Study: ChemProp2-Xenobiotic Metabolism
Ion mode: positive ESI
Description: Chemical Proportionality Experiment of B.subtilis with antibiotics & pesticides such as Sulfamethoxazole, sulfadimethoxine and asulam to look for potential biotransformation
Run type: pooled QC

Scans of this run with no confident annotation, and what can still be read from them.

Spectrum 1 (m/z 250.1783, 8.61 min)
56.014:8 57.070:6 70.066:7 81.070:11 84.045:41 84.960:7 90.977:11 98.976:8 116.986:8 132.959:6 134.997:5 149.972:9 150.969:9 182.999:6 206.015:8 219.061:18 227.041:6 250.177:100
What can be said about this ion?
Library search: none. No formula scored well. By mass alone: 84.045 C4H6NO+, 81.070 C6H9+, 70.066 C4H8N+, 57.070 C4H9+, 56.014 C2H2NO+. Possible markers: 84.045 (glutamate or glutamine fragment), 70.066 (proline immonium).

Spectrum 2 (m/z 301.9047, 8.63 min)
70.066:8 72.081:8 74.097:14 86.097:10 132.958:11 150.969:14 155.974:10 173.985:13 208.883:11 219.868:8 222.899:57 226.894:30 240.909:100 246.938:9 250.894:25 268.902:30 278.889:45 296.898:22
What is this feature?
Likely inorganic or metal-containing ion.

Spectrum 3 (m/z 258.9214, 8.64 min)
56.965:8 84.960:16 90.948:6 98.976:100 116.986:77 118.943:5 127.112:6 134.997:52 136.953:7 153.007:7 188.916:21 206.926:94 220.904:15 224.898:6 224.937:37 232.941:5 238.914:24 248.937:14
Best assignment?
Likely inorganic or metal-containing ion.

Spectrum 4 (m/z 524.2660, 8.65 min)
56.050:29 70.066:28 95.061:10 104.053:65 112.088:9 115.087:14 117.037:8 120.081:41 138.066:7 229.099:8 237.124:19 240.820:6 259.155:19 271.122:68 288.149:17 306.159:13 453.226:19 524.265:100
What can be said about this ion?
Tentatively Met-Arg-Phe-Ala acetate salt, CSCCC(N)C(=O)NC(CCCN=C(N)N)C(=O)NC(Cc1ccccc1)C(=O)NC(C)C(=O)O or a related isomer (C23H37N7O5S, [M+H]+). Likely class: Polypeptides.
Structure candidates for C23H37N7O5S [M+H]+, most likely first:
- 24% Met-Arg-Phe-Ala acetate salt, CSCCC(N)C(=O)NC(CCCN=C(N)N)C(=O)NC(Cc1ccccc1)C(=O)NC(C)C(=O)O
- 76% not listed
Annotated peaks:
- m/z 56.050 C3H6N+
- m/z 70.066 C4H8N+
- m/z 95.061 C5H7N2+
- m/z 104.053 C4H10NS+
- m/z 112.088 C5H10N3+
- m/z 115.087 C5H11N2O+
- m/z 117.037 C5H9OS+
- m/z 120.081 C8H10N+
- m/z 138.066 C6H8N3O+
- m/z 229.099 C8H15N5OS+•
- m/z 237.124 C12H17N2O3+
- m/z 259.155 C13H23O5+
- m/z 271.122 C11H19N4O2S+
- m/z 288.149 C11H22N5O2S+
- m/z 306.159 C16H22N2O4+•
- m/z 524.265 precursor

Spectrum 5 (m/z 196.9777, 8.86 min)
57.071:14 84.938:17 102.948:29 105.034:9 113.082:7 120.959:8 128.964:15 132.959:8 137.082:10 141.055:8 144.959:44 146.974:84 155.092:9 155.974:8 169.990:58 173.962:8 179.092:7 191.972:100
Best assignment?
Likely inorganic or metal-containing ion.

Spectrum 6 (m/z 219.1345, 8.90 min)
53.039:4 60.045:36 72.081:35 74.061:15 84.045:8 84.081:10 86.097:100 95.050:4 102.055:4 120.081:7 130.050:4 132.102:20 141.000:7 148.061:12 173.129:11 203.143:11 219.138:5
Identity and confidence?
Ion C9H19N2O4+, likely [M+H]+ of C9H18N2O4; structure open. Likely class: Carboxylic acids and derivatives.
Structure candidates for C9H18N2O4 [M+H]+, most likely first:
- 30% Serylleucine, CC(C)CC(NC(=O)C(N)CO)C(=O)O
- 13% Ser-Ile, CCC(C)C(NC(=O)C(N)CO)C(=O)O
- 57% not listed
Annotated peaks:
- m/z 53.039 C4H5+ loss of C5H14N2O4
- m/z 60.045 C2H6NO+ loss of C7H13NO3
- m/z 72.081 C4H10N+ loss of C5H9NO4
- m/z 74.061 C3H8NO+ loss of C6H11NO3
- m/z 84.045 C4H6NO+ loss of C5H13NO3
- m/z 84.081 C5H10N+ loss of C4H9NO4
- m/z 86.097 C5H12N+ loss of C4H7NO4
- m/z 95.050 C6H7O+ loss of C3H12N2O3
- m/z 102.055 C4H8NO2+ loss of C5H11NO2
- m/z 120.081 C8H10N+ loss of CH9NO4
- m/z 130.050 C5H8NO3+ loss of C4H11NO
- m/z 132.102 C6H14NO2+ loss of C3H5NO2
- m/z 148.061 C5H10NO4+ loss of C4H9N
- m/z 173.129 C8H17N2O2+ loss of CH2O2
